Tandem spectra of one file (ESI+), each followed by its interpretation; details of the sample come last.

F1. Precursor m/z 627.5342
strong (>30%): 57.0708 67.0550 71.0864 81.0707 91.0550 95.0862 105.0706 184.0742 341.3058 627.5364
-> Low-mass fragments fit 105.0706 C8H9+, 95.0862 C7H11+, 91.0550 C7H7+, 81.0707 C6H9+, 71.0864 C5H11+, 67.0550 C5H7+, 57.0708 C4H9+. Commonly read as 91.0550 (benzyl or tropylium), though other structures fit. Elutes at 5.8 min.

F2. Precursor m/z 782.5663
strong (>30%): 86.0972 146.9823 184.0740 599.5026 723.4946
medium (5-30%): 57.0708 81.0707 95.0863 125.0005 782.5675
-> Likely formula C42H82NO8P ([M+Na]+, ion C42H82NNaO8P+). Likely class: Glycerophospholipids. Confidence 0.72. Elutes at 5.8 min.
Fragment ions: 57.0708: C4H9+; 81.0707: C6H9+; 86.0972: C5H12N+; 95.0863: C7H11+; 146.9823: C2H5NaO4P+; 599.5026: C37H68NaO4+; 723.4946: C39H73NaO8P+ (C3H9N lost); 782.5675: C42H82NNaO8P+ (precursor)

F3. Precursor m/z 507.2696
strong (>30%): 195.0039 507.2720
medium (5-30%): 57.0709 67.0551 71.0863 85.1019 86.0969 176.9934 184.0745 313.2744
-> Low-mass fragments fit 86.0969 C5H12N+, 85.1019 C6H13+, 71.0863 C5H11+, 67.0551 C5H7+, 57.0709 C4H9+. Elutes at 5.8 min.

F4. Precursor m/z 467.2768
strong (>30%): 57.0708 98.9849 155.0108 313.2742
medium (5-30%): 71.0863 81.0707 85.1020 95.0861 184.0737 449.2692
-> Best ion formula, uncertain: C22H44O8P+. Confidence 0.68. Elutes at 5.8 min.
Fragment ions: 57.0708: C4H9+; 71.0863: C5H11+; 81.0707: C6H9+; 85.1020: C6H13+; 95.0861: C7H11+; 98.9849: H4O4P+; 155.0108: C3H8O5P+; 184.0737: C9H12O4+•; 313.2742: C19H37O3+; 449.2692: C22H42O7P+ (H2O lost)

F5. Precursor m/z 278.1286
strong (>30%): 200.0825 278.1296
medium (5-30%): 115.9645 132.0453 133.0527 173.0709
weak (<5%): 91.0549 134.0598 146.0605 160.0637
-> Likely Coelenteramine, Nc1ncc(-c2ccc(O)cc2)nc1Cc1ccccc1 (C17H15N3O, [M+H]+). Likely class: Phenols. Confidence 0.72. Elutes at 5.8 min.
Candidates for C17H15N3O [M+H]+, with the chance of each: Coelenteramine, Nc1ncc(-c2ccc(O)cc2)nc1Cc1ccccc1 0.72; something else 0.28
Fragment ions: 91.0549: C7H7+ benzyl/tropylium; 132.0453: C8H6NO+; 133.0527: C8H7NO+•; 146.0605: C9H8NO+; 200.0825: C11H10N3O+ from *Cc1nc(-c2ccc(O)cc2)cnc1N; 278.1296: C17H16N3O+ (precursor)

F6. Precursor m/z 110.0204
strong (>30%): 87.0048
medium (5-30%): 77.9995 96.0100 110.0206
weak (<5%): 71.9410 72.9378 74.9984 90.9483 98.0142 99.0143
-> Likely magnesium adduct ion: MgC2H4N3O+. This scan alone may not settle the call. Confidence 0.90. Elutes at 5.8 min.

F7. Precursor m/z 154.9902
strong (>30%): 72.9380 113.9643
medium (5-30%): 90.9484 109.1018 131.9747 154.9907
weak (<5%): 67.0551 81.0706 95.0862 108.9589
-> Likely inorganic or metal-containing ion. Confidence 0.80. Elutes at 5.8 min.

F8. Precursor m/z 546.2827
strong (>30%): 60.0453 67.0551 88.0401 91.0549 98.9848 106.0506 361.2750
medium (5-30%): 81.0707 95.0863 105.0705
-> Probably LPS 20:4, C26H44NO9P, as [M+H]+. Confidence 0.89. Elutes at 5.8 min.
Fragment ions: 60.0453: C2H6NO+; 67.0551: C5H7+; 81.0707: C6H9+; 88.0401: C3H6NO2+; 91.0549: C7H7+; 95.0863: C7H11+; 98.9848: H4O4P+; 105.0705: C8H9+; 106.0506: C3H8NO3+; 361.2750: C23H37O3+

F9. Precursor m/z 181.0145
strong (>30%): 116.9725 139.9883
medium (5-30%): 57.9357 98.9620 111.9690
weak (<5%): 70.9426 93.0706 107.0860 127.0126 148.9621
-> Likely inorganic or metal-containing ion. Confidence 0.80. Elutes at 5.8 min.

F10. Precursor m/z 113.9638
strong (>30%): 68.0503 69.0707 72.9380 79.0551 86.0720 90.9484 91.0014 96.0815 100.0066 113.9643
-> Likely iron adduct ion: FeC2H4NO+. Confidence 0.97. Elutes at 5.9 min.

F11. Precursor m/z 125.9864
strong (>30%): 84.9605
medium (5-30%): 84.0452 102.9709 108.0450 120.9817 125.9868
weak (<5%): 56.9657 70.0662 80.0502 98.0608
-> Likely calcium adduct ion: CaC3H4NO2+. Confidence 0.65. Elutes at 5.9 min.

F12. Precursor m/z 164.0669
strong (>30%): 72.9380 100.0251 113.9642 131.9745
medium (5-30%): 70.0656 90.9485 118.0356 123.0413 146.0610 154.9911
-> Low-mass fragments fit 70.0656 C4H8N+. Commonly read as 70.0656 (proline immonium), though other structures fit. Elutes at 5.9 min.

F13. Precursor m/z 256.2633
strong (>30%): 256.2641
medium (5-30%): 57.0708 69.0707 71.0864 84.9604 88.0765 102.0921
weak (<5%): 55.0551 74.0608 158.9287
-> Tentatively Palmitamide, CCCCCCCCCCCCCCCC(N)=O or a related isomer (C16H33NO, [M+H]+). Likely class: Fatty Acyls. Confidence 0.64. Elutes at 5.9 min.
Candidates for C16H33NO [M+H]+, with the chance of each: Palmitamide, CCCCCCCCCCCCCCCC(N)=O 0.64; something else 0.36
Fragment ions: 55.0551: C4H7+; 57.0708: C4H9+; 69.0707: C5H9+; 71.0864: C5H11+; 74.0608: C3H8NO+; 88.0765: C4H10NO+; 102.0921: C5H12NO+; 256.2641: C16H34NO+ (precursor)

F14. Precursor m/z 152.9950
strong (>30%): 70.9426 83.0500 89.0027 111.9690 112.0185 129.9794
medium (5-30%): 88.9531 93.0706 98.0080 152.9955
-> Likely inorganic or metal-containing ion. This scan alone may not settle the call. Confidence 0.78. Elutes at 5.9 min.

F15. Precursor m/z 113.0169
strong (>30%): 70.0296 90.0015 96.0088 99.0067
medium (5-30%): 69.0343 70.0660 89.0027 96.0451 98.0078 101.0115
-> Not annotated. Elutes at 5.9 min.

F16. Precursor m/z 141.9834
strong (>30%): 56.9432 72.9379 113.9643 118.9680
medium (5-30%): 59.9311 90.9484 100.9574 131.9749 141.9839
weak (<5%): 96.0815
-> Likely inorganic or metal-containing ion. Confidence 0.80. Elutes at 5.9 min.

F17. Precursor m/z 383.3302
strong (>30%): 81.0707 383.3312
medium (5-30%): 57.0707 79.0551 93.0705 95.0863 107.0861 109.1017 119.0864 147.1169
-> Tentatively 3,5-cholestadien-7-one, CC(C)CCCC(C)C1CCC2C3C(=O)C=C4C=CCCC4(C)C3CCC12C or a related isomer (C27H42O, [M+H]+). Likely class: Steroids and steroid derivatives. Confidence 0.51. Elutes at 6.0 min.
Candidates for C27H42O [M+H]+, with the chance of each: 3,5-cholestadien-7-one, CC(C)CCCC(C)C1CCC2C3C(=O)C=C4C=CCCC4(C)C3CCC12C 0.32; CC(C)CCCC(C)C1CCC2C3=CC=C4CC(=O)CCC4(C)C3CCC21C 0.20; CC(C)CCCC(C)C1CCC2C3=CC(=O)C4CC=CCC4(C)C3CCC21C 0.06; something else 0.42
Fragment ions: 57.0707: C4H9+; 79.0551: C6H7+; 81.0707: C6H9+; 93.0705: C7H9+; 95.0863: C7H11+; 107.0861: C8H11+; 109.1017: C8H13+; 119.0864: C9H11+; 147.1169: C11H15+; 383.3312: C27H43O+ (precursor)

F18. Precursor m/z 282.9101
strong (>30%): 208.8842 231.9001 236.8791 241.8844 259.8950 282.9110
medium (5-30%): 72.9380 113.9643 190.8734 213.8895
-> Likely inorganic or metal-containing ion. Confidence 0.80. Elutes at 6.0 min.

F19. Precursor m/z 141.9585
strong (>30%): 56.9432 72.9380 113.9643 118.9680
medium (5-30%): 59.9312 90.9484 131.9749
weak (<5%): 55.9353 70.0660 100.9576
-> Likely inorganic or metal-containing ion. Confidence 0.80. Elutes at 6.0 min.

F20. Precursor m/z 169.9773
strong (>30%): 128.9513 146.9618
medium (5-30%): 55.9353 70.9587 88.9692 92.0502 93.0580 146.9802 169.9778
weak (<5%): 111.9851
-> Likely inorganic or metal-containing ion. Confidence 0.80. Elutes at 6.0 min.

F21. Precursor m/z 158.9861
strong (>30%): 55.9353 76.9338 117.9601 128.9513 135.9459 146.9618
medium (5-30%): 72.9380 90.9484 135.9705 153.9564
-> Likely inorganic or metal-containing ion. Confidence 0.80. Elutes at 6.0 min.

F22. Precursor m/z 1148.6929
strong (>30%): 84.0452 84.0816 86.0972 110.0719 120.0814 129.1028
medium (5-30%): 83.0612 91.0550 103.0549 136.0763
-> Low-mass fragments fit 120.0814 C8H10N+, 110.0719 C5H8N3+, 103.0549 C8H7+, 91.0550 C7H7+, 86.0972 C5H12N+, 84.0816 C5H10N+, 84.0452 C4H6NO+, 83.0612 C4H7N2+. Commonly read as 120.0814 (phenylalanine immonium), 110.0719 (histidine immonium), 91.0550 (benzyl or tropylium), though other structures fit. Elutes at 6.0 min.

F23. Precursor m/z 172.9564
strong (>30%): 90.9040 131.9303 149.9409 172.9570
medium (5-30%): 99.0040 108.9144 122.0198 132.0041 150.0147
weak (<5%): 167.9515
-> Likely inorganic or metal-containing ion. Confidence 0.80. Elutes at 6.0 min.

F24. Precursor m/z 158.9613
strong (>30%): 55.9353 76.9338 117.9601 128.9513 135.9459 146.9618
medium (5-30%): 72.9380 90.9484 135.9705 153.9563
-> Likely inorganic or metal-containing ion. Confidence 0.80. Elutes at 6.0 min.

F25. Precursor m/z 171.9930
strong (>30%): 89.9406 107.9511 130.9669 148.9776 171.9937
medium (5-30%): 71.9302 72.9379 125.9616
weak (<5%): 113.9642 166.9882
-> Likely inorganic or metal-containing ion. Confidence 0.80. Elutes at 6.0 min.

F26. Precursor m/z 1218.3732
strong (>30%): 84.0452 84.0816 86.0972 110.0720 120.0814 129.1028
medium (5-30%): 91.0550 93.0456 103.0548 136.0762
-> Low-mass fragments fit 120.0814 C8H10N+, 110.0720 C5H8N3+, 103.0548 C8H7+, 93.0456 C5H5N2+, 91.0550 C7H7+, 86.0972 C5H12N+, 84.0816 C5H10N+, 84.0452 C4H6NO+. Commonly read as 120.0814 (phenylalanine immonium), 110.0720 (histidine immonium), 91.0550 (benzyl or tropylium), though other structures fit. Elutes at 6.0 min.

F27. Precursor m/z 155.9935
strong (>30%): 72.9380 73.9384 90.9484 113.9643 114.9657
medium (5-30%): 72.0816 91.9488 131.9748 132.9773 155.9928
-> Likely inorganic or metal-containing ion. Confidence 0.80. Elutes at 6.0 min.

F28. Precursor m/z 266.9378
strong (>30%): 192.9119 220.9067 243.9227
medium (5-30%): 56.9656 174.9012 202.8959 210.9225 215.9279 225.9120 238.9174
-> Likely inorganic or metal-containing ion. Confidence 0.80. Elutes at 6.0 min.

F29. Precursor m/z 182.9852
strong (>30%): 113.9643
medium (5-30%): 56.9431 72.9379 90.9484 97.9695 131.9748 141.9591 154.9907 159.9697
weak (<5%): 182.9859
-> Likely inorganic or metal-containing ion. Confidence 0.80. Elutes at 6.0 min.

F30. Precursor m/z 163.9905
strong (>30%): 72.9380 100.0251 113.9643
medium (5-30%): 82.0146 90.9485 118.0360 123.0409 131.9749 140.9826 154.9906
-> Likely iron adduct ion: FeC5H6N3+. Confidence 0.89. Elutes at 6.0 min.

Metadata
Species: Mus musculus
MS platform: Q Exactive Plus
Study design: Spatial metabolomics of influenza A virus infection in mice. Systematically sectioned lung tissue and plasma from infected and uninfected mice were compared by LC-MS/MS to map metabolic perturbation across lung positions.
Material: lung tissue
Extract: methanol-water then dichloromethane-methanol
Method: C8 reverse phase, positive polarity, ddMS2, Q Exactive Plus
Treatment: influenza A virus infection
Health: influenza
Title: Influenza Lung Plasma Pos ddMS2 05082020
